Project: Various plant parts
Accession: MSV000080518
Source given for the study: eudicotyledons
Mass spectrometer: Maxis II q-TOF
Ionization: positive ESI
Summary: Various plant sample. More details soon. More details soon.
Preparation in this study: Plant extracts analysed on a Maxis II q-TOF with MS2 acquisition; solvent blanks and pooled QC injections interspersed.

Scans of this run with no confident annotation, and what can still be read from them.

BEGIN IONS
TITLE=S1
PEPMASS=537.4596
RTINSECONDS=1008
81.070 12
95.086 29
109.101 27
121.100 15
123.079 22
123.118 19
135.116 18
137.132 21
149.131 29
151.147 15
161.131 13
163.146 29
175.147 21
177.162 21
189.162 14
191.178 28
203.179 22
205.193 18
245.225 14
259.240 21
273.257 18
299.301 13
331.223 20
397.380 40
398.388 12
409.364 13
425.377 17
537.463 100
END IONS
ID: Small ions: 95.086 C7H11+, 81.070 C6H9+.

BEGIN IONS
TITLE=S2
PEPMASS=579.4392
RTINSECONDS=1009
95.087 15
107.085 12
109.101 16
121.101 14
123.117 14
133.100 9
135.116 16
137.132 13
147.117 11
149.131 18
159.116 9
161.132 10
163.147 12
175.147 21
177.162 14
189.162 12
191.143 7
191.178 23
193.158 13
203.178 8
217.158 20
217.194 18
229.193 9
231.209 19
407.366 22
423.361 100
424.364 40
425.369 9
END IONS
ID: Small ions: 95.087 C7H11+. Ranked ion formulas (unconfirmed): C38H59O4+ (100% of fragment height).

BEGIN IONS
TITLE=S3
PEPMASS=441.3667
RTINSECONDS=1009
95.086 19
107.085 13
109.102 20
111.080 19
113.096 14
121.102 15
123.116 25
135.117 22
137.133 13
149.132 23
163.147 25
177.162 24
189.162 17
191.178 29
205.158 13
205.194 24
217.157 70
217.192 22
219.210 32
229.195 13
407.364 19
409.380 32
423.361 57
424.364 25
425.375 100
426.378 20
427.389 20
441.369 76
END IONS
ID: Small ions: 137.133 C10H17+, 109.102 C8H13+, 95.086 C7H11+. Ranked ion formulas (unconfirmed): C25H49N2O4+ (92% of fragment height).

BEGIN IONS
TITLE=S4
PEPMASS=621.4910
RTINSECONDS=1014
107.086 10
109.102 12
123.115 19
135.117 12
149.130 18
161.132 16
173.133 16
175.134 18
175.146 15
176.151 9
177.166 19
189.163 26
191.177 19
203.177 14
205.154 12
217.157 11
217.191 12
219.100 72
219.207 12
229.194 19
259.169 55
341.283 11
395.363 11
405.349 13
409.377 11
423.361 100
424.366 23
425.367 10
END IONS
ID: Small ions: 109.102 C8H13+, 107.086 C8H11+.

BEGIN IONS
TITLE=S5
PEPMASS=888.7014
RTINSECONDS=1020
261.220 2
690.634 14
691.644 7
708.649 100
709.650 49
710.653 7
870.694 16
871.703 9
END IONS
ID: Likely the lipid HexCer 44:1;O5 (C50H97NO11, [M+H]+).
Assigned peaks: 870.694 C50H96NO10+ (H2O lost); 708.649 C44H86NO5+; 690.634 C44H84NO4+

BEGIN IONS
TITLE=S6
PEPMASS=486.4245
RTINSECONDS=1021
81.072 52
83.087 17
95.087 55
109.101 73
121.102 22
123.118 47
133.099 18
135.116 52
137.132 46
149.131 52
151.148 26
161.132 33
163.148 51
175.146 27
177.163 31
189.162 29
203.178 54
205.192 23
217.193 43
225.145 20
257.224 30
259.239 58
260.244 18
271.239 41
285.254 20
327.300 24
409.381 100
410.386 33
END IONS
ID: Likely formula C32H52O2 ([M+NH4]+, ion C32H56NO2+). Class: Prenol lipids.
Assigned peaks: 409.381 C30H49+ (C2H7NO2 lost); 285.254 C21H33+; 271.239 C20H31+; 259.239 C19H31+; 257.224 C19H29+; 217.193 C16H25+; 205.192 C15H25+; 203.178 C15H23+; 189.162 C14H21+; 177.163 C13H21+; 151.148 C11H19+; 137.132 C10H17+; 133.099 C10H13+; 109.101 C8H13+; 95.087 C7H11+

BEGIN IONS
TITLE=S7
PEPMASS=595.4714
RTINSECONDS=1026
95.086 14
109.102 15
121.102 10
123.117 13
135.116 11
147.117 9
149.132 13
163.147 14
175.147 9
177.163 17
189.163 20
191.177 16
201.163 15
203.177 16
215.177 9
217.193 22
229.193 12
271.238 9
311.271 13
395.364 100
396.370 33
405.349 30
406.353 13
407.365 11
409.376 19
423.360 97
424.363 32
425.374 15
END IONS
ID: Small ions: 109.102 C8H13+.

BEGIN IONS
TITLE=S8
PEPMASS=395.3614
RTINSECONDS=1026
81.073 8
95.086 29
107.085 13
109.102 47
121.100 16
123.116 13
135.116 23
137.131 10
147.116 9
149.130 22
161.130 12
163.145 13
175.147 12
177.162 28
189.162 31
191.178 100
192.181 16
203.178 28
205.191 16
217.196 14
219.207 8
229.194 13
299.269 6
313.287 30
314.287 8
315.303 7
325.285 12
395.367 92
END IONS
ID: Small ions: 109.102 C8H13+, 95.086 C7H11+. Ranked ion formulas (unconfirmed): C24H47N2O2+ (87% of fragment height).

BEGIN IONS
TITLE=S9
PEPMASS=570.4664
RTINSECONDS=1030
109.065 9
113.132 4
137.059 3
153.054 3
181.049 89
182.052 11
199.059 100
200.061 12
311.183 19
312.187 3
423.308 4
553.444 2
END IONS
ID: Likely formula C33H60O6 ([M+NH4]+, ion C33H64NO6+).
Assigned peaks: 311.183 C17H27O5+; 199.059 C9H11O5+; 181.049 C9H9O4+; 109.065 C7H9O+
Possible structures for C33H60O6 [M+NH4]+ (probability): 16% tris(2-ethylhexyl) cyclohexane-1,2,4-tricarboxylate, CCCCC(CC)COC(=O)C1CCC(C(=O)OCC(CC)CCCC)C(C(=O)OCC(CC)CCCC)C1; 9% tris(2-ethylhexyl) cyclohexane-1,2,3-tricarboxylate, CCCCC(CC)COC(=O)C1CCCC(C(=O)OCC(CC)CCCC)C1C(=O)OCC(CC)CCCC; 7% tris(2-ethylhexyl) cyclohexane-1,3,5-tricarboxylate, CCCCC(CC)COC(=O)C1CC(C(=O)OCC(CC)CCCC)CC(C(=O)OCC(CC)CCCC)C1; 6% trioctyl cyclohexane-1,3,5-tricarboxylate, CCCCCCCCOC(=O)C1CC(C(=O)OCCCCCCCC)CC(C(=O)OCCCCCCCC)C1; 5% tris(6-methylheptyl) cyclohexane-1,2,3-tricarboxylate, CC(C)CCCCCOC(=O)C1CCCC(C(=O)OCCCCCC(C)C)C1C(=O)OCCCCCC(C)C; 57% not listed

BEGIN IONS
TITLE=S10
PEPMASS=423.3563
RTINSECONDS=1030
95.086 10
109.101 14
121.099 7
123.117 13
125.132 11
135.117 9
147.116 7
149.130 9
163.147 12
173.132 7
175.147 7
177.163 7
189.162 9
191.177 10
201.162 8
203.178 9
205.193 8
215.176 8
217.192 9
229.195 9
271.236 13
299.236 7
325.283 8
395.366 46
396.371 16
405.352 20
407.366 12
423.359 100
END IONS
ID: Small ions: 125.132 C9H17+, 95.086 C7H11+.

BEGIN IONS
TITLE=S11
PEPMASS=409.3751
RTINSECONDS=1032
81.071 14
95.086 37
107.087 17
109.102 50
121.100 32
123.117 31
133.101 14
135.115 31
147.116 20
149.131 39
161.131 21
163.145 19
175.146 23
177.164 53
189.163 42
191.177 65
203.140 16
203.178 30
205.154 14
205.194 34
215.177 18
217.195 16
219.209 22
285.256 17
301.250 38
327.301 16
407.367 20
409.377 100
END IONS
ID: The ion at 205.194 would be the monomer if this is a proton-bound dimer. Small ions: 109.102 C8H13+, 107.087 C8H11+, 95.086 C7H11+, 81.071 C6H9+. Ranked ion formulas (unconfirmed): C25H49N2O2+ (94% of fragment height).

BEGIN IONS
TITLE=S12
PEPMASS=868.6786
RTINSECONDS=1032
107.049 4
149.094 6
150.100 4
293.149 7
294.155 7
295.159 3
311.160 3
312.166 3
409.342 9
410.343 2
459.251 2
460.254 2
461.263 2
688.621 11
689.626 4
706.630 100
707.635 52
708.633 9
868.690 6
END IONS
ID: Losses from the precursor: C6H10O5 to 706.630, C6H12O6 to 688.621.

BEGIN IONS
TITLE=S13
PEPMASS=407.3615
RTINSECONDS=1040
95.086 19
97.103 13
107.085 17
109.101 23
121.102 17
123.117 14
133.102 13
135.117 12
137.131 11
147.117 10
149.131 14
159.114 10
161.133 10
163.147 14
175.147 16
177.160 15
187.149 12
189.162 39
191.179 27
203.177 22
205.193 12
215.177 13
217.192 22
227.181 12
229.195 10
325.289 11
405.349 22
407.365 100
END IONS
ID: Ranked ion formulas (unconfirmed): C25H47N2O2+ (100% of fragment height). Under C25H47N2O2+: fragment formulas: 325.289 C24H37+, 205.193 C15H25+, 203.177 C10H23N2O2+, 189.162 C14H21+, 187.149 C14H19+, 177.160 C8H21N2O2+, 159.114 C7H15N2O2+, 147.117 C11H15+, 137.131 C10H17+, 133.102 C10H13+, 109.101 C8H13+, 107.085 C8H11+, 97.103 C7H13+, 95.086 C7H11+.

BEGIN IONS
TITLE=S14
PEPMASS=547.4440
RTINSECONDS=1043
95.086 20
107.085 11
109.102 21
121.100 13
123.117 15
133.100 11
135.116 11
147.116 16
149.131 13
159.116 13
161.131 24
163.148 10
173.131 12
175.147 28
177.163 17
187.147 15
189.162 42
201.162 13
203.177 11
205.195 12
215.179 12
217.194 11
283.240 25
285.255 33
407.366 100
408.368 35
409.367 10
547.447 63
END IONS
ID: Small ions: 109.102 C8H13+, 95.086 C7H11+. Ranked ion formulas (unconfirmed): C33H59N2O4+ (100% of fragment height).

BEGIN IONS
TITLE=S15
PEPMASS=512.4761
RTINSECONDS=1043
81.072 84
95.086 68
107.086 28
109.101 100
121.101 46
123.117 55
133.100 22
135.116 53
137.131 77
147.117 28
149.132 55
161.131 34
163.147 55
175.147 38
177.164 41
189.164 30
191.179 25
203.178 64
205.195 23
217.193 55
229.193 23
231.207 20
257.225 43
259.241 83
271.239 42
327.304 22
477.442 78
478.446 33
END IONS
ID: Likely formula C35H58O ([M+NH4]+, ion C35H62NO+). A better scan would help confirm this.
Assigned peaks: 477.442 C35H57+ (H2O + NH3 lost); 327.304 C24H39+; 271.239 C20H31+; 259.241 C19H31+; 257.225 C19H29+; 229.193 C17H25+; 217.193 C16H25+; 205.195 C15H25+; 203.178 C15H23+; 189.164 C14H21+; 177.164 C13H21+; 147.117 C11H15+; 137.131 C10H17+; 133.100 C10H13+; 109.101 C8H13+; 107.086 C8H11+; 95.086 C7H11+

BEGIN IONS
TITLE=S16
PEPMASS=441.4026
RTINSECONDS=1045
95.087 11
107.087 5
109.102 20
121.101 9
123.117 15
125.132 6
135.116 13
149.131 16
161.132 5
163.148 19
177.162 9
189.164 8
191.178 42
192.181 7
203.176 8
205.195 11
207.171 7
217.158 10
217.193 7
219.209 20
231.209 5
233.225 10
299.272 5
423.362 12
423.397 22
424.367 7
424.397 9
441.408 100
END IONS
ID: Small ions: 125.132 C9H17+, 109.102 C8H13+, 107.087 C8H11+, 95.087 C7H11+. Ranked ion formulas (unconfirmed): C26H53N2O3+ (95% of fragment height).

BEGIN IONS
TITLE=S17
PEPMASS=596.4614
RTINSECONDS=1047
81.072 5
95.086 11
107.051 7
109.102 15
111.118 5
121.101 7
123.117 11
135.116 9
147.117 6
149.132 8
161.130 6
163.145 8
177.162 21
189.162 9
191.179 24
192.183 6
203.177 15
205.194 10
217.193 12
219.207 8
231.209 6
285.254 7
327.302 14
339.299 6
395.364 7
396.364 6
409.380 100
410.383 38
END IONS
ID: Small ions: 111.118 C8H15+, 109.102 C8H13+, 95.086 C7H11+. Ranked ion formulas (unconfirmed): C33H62N3O6+ (100% of fragment height).

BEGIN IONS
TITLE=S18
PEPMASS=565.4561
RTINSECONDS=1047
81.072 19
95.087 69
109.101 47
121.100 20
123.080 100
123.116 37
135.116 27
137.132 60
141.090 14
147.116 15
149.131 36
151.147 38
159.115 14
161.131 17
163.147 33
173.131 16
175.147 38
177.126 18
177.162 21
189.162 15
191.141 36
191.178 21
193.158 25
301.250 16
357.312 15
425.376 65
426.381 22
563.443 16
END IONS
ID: Small ions: 109.101 C8H13+, 95.087 C7H11+. Ranked ion formulas (unconfirmed): C33H61N2O5+ (96% of fragment height); C38H61O3+ (96% of fragment height).

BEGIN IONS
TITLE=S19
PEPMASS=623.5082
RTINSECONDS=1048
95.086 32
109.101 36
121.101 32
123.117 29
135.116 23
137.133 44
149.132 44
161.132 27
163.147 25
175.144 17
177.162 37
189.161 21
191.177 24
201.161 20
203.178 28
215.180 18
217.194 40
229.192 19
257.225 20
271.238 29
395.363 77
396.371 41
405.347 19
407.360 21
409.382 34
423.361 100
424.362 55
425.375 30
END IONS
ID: Small ions: 137.133 C10H17+, 95.086 C7H11+.
